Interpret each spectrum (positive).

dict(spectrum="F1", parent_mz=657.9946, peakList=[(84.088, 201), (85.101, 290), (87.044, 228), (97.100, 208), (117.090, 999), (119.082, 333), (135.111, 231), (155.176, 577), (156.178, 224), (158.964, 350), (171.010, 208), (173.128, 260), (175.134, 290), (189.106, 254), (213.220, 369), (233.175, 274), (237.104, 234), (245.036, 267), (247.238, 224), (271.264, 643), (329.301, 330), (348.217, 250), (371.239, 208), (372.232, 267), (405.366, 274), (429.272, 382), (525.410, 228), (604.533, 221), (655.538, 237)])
Fragments with one fitting formula: 97.100 C7H13+, 87.044 C4H7O2+, 85.101 C6H13+. It comes off at 10.5 min.

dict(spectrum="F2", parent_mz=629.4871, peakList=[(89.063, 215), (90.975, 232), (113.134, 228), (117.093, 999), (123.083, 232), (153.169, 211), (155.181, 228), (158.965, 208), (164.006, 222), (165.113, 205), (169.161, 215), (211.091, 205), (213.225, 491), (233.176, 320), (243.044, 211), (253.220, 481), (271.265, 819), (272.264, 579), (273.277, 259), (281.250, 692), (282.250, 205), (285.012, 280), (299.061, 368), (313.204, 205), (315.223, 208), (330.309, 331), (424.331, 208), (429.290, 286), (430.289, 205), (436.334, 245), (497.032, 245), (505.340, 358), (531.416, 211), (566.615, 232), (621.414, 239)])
Fragments with one fitting formula: 169.161 C11H21O+, 155.181 C11H23+, 113.134 C8H17+. It comes off at 10.1 min.

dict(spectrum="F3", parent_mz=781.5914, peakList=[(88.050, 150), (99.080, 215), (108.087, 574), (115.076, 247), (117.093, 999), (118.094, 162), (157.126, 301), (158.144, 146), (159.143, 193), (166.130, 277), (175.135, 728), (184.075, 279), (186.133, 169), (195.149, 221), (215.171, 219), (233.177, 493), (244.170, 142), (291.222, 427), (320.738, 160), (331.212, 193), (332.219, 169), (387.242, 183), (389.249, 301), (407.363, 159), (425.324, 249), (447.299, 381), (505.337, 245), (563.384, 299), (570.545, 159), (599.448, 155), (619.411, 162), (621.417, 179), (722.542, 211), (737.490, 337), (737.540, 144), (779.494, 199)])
Fragments with one fitting formula: 117.093 C6H13O2+. It comes off at 9.4 min.

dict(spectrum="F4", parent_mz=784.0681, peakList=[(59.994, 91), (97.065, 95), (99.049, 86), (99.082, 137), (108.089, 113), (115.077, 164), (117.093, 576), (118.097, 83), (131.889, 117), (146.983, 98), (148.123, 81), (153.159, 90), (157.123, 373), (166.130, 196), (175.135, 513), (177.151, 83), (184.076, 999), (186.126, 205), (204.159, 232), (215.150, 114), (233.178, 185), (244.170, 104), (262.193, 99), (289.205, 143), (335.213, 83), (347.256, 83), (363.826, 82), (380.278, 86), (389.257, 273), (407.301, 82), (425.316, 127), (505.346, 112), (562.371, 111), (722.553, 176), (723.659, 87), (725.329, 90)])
Fragments with one fitting formula: 117.093 C6H13O2+, 99.082 C6H11O+. It comes off at 9.4 min.

dict(spectrum="F5", parent_mz=680.4835, peakList=[(233.175, 26), (383.140, 67, "C22H24O4P+"), (384.142, 25), (439.205, 286, "C26H32O4P+"), (440.211, 117), (441.216, 21), (495.268, 999, "C30H40O4P+"), (496.272, 266), (496.329, 23), (497.278, 44), (551.331, 892, "C34H48O4P+"), (552.335, 349), (553.336, 69), (554.356, 24), (607.394, 741, "C38H56O4P+ loss of C4H11N"), (607.470, 29), (608.398, 297), (609.399, 79), (609.463, 28), (663.458, 444, "C42H64O4P+ loss of NH3"), (664.460, 221), (665.462, 64), (678.526, 24)])
Likely Tris(2,4-di-tert-butylphenyl)phosphate, CC(C)(C)c1ccc(OP(=O)(Oc2ccc(C(C)(C)C)cc2C(C)(C)C)Oc2ccc(C(C)(C)C)cc2C(C)(C)C)c(C(C)(C)C)c1 (C42H63O4P, [M+NH4]+). It comes off at 9.3 min.
Ranked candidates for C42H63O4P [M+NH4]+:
Tris(2,4-di-tert-butylphenyl)phosphate, CC(C)(C)c1ccc(OP(=O)(Oc2ccc(C(C)(C)C)cc2C(C)(C)C)Oc2ccc(C(C)(C)C)cc2C(C)(C)C)c(C(C)(C)C)c1 (0.80)
not listed (0.20)

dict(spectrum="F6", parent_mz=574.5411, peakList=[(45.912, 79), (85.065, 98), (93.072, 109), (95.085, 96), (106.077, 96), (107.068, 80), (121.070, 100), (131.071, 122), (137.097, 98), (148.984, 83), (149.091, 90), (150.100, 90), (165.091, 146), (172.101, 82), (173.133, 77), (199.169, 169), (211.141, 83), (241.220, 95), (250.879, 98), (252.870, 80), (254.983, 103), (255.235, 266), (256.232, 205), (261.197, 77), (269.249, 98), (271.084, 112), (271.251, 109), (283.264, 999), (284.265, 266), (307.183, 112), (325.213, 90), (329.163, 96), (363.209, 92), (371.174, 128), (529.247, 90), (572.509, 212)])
Formula candidates: C34H72NO5+ (score 0.12, explains 58%). Fragments with one fitting formula: 149.091 C5H13N2O3+, 93.072 C7H9+. It comes off at 10.6 min.

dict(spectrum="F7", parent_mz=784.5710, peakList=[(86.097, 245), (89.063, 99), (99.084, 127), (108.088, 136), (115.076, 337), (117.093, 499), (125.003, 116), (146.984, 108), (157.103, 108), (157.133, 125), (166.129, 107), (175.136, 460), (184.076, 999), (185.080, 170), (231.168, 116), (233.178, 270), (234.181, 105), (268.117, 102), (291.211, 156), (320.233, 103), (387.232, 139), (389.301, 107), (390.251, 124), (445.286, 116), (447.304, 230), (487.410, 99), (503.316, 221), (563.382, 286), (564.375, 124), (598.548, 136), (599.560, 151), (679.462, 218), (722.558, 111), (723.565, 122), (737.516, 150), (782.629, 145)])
Fragments with one fitting formula: 117.093 C6H13O2+, 86.097 C5H12N+. It comes off at 9.5 min.

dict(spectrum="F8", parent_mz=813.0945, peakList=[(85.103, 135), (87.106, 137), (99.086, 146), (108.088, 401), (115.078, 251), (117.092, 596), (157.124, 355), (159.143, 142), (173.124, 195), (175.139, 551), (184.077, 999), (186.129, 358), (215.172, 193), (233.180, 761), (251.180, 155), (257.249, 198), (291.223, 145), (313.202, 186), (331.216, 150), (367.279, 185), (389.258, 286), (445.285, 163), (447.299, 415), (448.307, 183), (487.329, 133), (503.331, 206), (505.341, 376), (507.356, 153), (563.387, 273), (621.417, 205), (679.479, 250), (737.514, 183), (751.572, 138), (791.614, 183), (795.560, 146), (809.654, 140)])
Fragments with one fitting formula: 157.124 C9H17O2+, 85.103 C6H13+. It comes off at 9.6 min.

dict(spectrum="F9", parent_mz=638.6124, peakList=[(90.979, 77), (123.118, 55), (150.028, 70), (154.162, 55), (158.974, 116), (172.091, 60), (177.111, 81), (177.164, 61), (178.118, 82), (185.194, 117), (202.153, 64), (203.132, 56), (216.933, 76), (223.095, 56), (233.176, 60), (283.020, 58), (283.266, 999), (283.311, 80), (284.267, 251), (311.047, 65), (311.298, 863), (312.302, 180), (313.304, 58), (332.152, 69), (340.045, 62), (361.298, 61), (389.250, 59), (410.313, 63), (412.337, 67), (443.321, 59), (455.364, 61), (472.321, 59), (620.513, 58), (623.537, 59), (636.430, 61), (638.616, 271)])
Formula candidates: C40H80NO4+ (score 0.43, explains 40%). Fragments with one fitting formula: 123.118 C9H15+. It comes off at 9.4 min.

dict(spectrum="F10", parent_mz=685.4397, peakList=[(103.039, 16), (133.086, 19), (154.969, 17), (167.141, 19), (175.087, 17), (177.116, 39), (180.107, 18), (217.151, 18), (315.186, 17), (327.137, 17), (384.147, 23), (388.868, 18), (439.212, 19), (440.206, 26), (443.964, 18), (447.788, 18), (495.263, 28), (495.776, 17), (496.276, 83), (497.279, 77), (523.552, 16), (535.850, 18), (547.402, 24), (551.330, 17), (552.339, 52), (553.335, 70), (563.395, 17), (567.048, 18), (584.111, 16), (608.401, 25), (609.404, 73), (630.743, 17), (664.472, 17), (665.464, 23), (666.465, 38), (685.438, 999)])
Best ion formula, uncertain: C42H63NaO4P+. Another ion of the same compound would help confirm this. It comes off at 9.3 min.

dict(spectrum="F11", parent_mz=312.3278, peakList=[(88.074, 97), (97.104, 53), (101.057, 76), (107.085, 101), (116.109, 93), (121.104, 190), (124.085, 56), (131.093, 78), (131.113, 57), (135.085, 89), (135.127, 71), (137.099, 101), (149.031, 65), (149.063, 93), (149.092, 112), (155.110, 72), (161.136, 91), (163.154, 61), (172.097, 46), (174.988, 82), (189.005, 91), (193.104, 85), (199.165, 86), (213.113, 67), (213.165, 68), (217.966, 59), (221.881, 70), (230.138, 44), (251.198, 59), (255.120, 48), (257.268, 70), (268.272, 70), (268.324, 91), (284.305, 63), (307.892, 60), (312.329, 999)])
Fragments with one fitting formula: 88.074 C4H10NO+. It comes off at 9.0 min.

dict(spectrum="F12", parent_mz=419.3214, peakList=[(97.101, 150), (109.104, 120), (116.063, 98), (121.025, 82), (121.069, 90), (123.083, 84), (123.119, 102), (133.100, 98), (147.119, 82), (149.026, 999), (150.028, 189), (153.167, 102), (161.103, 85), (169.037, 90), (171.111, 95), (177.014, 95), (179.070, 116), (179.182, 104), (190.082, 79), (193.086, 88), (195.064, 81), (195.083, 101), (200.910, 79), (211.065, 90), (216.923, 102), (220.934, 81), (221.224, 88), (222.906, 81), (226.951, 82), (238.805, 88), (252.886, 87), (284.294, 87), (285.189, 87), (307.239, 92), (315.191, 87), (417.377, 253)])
Fragments with one fitting formula: 123.119 C9H15+, 97.101 C7H13+. It comes off at 9.7 min.

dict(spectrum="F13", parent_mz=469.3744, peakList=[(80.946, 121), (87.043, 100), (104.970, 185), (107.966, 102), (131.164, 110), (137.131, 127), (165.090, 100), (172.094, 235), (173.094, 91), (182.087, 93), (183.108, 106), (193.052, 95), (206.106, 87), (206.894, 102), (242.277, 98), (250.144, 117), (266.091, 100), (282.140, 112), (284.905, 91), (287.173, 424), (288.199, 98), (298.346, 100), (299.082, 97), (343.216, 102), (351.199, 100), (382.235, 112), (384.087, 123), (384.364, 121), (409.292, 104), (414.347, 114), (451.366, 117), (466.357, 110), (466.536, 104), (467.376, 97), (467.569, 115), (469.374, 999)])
Losses from the precursor: H2O to 451.366. Fragments with one fitting formula: 87.043 C4H7O2+. It comes off at 10.3 min.

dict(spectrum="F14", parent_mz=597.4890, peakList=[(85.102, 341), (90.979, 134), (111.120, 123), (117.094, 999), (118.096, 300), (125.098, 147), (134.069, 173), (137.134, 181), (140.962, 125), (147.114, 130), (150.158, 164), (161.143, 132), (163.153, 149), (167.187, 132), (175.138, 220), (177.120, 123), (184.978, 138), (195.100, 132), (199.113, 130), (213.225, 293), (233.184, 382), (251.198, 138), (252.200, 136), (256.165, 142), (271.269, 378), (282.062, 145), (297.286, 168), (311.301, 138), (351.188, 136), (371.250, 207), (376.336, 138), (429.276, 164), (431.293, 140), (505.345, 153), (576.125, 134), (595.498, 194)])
Fragments with one fitting formula: 137.134 C10H17+, 85.102 C6H13+. It comes off at 9.7 min.

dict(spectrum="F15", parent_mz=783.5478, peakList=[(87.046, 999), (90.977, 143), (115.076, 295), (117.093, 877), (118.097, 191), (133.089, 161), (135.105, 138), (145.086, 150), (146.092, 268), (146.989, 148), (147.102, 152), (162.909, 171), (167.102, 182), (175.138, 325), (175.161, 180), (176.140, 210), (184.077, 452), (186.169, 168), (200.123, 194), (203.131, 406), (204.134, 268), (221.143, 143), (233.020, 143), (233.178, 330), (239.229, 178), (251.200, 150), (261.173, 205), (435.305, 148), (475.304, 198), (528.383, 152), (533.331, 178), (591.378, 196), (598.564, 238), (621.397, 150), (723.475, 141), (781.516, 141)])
Fragments with one fitting formula: 117.093 C6H13O2+, 87.046 C4H7O2+. It comes off at 9.7 min.

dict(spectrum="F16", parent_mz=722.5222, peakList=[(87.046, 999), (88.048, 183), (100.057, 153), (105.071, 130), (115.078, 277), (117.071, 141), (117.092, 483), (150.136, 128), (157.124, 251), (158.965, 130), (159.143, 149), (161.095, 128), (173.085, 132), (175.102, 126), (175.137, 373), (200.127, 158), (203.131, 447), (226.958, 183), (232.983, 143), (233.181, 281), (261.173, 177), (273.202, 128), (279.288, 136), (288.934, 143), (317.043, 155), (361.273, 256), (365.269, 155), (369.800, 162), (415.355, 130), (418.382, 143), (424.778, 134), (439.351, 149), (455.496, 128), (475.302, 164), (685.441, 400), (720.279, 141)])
Fragments with one fitting formula: 157.124 C9H17O2+, 87.046 C4H7O2+. It comes off at 9.5 min.

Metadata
Instrument: maXis
Sample: method: RPLC positive mode, maXis impact HD; run type: blank
Project: human breast milk metabolomics (positive mode)
